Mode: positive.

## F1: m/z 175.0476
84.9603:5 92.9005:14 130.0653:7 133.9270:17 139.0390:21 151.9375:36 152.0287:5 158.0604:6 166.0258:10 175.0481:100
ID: Tentative composition C7H8N2NaO2+. This ion alone may not settle the call. Elutes at 0.5 min.

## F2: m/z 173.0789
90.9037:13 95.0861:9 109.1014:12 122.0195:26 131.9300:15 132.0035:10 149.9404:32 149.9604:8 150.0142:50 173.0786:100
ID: Tentative composition C6H14NaO4+. This spectrum alone may not be enough to confirm it. Some main peaks are unassigned, so the spectrum may be mixed. Elutes at 0.6 min.

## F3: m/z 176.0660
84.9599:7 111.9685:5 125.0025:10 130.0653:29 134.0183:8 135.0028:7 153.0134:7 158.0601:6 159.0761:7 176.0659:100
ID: Mass differences fit C3H6 to 134.0183. No confident formula. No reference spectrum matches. Elutes at 0.5 min.

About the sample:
Organism: Mus musculus
Acquired on: Q Exactive
Preparation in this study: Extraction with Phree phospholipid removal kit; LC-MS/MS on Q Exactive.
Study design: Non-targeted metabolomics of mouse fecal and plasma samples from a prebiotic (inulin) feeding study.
Treatment: inulin prebiotic
Extract: Phree phospholipid removal kit
Material: plasma
Data set: Plasma and Fecal Samples
